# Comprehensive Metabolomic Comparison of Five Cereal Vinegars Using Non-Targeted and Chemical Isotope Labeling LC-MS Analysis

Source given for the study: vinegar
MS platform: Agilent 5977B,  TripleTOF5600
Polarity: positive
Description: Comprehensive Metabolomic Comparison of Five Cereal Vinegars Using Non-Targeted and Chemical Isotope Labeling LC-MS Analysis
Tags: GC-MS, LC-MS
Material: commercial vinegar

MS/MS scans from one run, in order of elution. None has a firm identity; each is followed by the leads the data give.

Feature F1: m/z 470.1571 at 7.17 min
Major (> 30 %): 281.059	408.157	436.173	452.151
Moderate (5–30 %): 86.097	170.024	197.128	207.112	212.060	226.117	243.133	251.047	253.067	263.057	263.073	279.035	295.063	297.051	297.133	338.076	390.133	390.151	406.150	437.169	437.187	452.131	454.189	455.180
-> Precursor loses H2S to 436.173. Fragments with one fitting formula: 86.097 C5H12N+.

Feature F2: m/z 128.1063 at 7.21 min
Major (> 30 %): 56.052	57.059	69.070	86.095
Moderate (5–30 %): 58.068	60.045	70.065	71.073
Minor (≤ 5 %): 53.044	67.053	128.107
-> Composition C7H14NO+; not identified further. May be an in-source fragment.

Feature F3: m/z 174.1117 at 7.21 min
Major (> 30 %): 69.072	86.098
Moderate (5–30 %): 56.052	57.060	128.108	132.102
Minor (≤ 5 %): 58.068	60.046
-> [M+H]+ of C8H15NO3; a weak lead is N-Acetyl-allo-isoleucine, CCC(C)C(NC(C)=O)C(=O)O or something close to it. Likely class: Carboxylic acids and derivatives. Estimated probability 0.65.
Peaks: 132.102 C6H14NO2+ (C2H2O lost) | 128.108 C7H14NO+ (CH2O2 lost) | 86.098 C5H12N+ (C3H4O3 lost)
Candidates for C8H15NO3 [M+H]+, with the chance of each: N-Acetyl-allo-isoleucine, CCC(C)C(NC(C)=O)C(=O)O (65%) | something else (35%)

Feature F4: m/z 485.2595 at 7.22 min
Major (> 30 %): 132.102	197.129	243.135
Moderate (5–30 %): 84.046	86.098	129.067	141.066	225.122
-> Best ion formula, uncertain: C22H37N4O8+. Estimated probability 0.90.
Peaks: 243.135 C11H19N2O4+ | 225.122 C11H17N2O3+ | 197.129 C10H17N2O2+ | 141.066 C6H9N2O2+ | 132.102 C6H14NO2+ | 129.067 C5H9N2O2+

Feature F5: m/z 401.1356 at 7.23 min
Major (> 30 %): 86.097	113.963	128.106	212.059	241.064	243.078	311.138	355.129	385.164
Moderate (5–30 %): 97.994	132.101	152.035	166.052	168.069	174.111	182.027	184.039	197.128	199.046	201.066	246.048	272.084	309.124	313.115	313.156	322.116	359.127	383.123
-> Precursor loses C2H2O to 359.127. Fragments with one fitting formula: 86.097 C5H12N+. Possible markers: 86.097 (leucine or isoleucine immonium).

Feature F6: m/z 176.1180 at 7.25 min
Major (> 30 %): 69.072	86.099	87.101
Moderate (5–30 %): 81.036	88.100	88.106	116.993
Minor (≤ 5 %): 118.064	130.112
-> Best ion formula, uncertain: C8H16NO3+. The selected precursor is its M+2 isotope peak.

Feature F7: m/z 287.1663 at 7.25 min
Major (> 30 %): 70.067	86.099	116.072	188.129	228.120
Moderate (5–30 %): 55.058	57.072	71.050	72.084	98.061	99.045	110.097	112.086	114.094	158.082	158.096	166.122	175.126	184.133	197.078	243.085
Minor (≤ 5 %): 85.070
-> Fragments with one fitting formula: 99.045 C5H7O2+, 98.061 C5H8NO+, 71.050 C4H7O+.

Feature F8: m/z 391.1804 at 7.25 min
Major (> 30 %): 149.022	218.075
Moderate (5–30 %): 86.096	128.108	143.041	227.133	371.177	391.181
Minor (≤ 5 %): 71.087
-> Precursor loses HF to 371.177. Fragments with one fitting formula: 128.108 C7H14NO+, 86.096 C5H12N+.

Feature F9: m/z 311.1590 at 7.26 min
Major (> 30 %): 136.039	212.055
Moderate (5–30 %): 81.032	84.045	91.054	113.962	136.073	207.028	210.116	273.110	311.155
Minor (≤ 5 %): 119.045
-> Best ion formula, uncertain: C15H23N2O5+. The call may need more than this one scan. Estimated probability 0.73.
Peaks: 212.055 C9H10NO5+ (C6H13N lost) | 210.116 C14H14N2+• | 136.039 C7H6NO2+ | 119.045 C3H7N2O3+ | 91.054 C7H7+ | 84.045 C4H6NO+

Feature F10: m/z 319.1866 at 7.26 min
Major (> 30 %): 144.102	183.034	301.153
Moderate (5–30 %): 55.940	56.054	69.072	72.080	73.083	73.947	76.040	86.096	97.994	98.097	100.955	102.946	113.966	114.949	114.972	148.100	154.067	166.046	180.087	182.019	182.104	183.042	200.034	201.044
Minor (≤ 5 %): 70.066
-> Fragments with one fitting formula: 98.097 C6H12N+, 86.096 C5H12N+, 76.040 C2H6NO2+, 72.080 C4H10N+.

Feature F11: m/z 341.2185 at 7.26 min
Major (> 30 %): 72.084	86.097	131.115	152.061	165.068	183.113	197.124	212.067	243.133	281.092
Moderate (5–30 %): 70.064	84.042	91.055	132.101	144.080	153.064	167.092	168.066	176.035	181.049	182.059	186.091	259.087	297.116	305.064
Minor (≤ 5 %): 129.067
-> Best ion formula, uncertain: C16H29N4O4+. Estimated probability 0.54.
Peaks: 243.133 C11H19N2O4+ (C5H10N2 lost) | 212.067 C8H10N3O4+ | 197.124 C5H17N4O4+ | 186.091 C12H12NO+ | 183.113 C9H15N2O2+ | 181.049 C9H9O4+ | 176.035 C9H6NO3+ | 168.066 C8H10NO3+ | 167.092 C7H11N4O+ | 144.080 C10H10N+ | 132.101 C6H14NO2+ | 129.067 C5H9N2O2+ | 91.055 C7H7+ | 86.097 C5H12N+ | 70.064 C4H8N+
Candidates for C16H28N4O4 [M+H]+, with the chance of each: CCCC(NC(=O)C1CCC(=O)N1)C(=O)NC(C(N)=O)C(C)CC (15%) | CCCC(NC(=O)C1CCC(=O)N1)C(=O)NC(CC(C)C)C(N)=O (4%) | something else (81%)

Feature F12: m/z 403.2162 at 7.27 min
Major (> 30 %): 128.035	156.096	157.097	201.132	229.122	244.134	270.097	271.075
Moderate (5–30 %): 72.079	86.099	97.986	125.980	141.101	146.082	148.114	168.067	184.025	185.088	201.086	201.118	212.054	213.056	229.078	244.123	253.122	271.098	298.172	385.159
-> Fragments with one fitting formula: 146.082 C6H12NO3+, 128.035 C5H6NO3+.

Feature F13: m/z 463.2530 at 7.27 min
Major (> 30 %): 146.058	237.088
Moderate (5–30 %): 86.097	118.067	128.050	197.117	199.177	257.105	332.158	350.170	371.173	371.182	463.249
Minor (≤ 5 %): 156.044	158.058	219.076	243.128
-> Fragments with one fitting formula: 128.050 C9H6N+, 86.097 C5H12N+. Possible markers: 86.097 (leucine or isoleucine immonium).

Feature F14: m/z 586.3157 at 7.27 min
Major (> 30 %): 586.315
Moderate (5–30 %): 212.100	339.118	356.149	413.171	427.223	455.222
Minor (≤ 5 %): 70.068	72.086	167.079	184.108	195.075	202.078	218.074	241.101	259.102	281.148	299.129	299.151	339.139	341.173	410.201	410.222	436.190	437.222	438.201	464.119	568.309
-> Precursor loses H2O to 568.309.

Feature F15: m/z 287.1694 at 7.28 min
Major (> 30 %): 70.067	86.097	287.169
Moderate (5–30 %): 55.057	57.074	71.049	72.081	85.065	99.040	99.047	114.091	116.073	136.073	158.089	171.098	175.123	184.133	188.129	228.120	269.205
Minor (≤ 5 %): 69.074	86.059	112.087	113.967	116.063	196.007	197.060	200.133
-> Fragments with one fitting formula: 86.097 C5H12N+, 86.059 C4H8NO+, 72.081 C4H10N+. Possible markers: 86.097 (leucine or isoleucine immonium).

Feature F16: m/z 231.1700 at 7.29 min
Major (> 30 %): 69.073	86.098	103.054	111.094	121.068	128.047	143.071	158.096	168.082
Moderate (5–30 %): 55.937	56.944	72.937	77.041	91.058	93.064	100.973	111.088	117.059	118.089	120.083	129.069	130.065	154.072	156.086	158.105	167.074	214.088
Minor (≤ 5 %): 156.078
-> Best ion formula, uncertain: C11H23N2O3+. The call may need more than this one scan. Some main peaks are unassigned, so the spectrum may be mixed.

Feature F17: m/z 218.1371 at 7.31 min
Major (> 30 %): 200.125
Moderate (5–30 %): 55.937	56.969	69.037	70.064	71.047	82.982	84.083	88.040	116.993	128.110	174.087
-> Best ion formula, uncertain: C10H20NO4+. The call may need more than this one scan.

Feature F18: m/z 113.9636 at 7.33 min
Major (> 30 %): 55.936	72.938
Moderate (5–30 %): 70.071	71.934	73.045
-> Likely inorganic or metal-containing ion. Estimated probability 0.80.

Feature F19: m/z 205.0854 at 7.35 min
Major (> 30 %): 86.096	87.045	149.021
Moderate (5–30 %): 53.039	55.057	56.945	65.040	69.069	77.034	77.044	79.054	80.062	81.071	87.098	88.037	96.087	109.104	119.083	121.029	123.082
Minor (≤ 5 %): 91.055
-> Fragments with one fitting formula: 87.045 C4H7O2+, 86.096 C5H12N+, 81.071 C6H9+, 79.054 C6H7+, 69.069 C5H9+, 65.040 C5H5+, 53.039 C4H5+. Possible markers: 86.096 (leucine or isoleucine immonium).
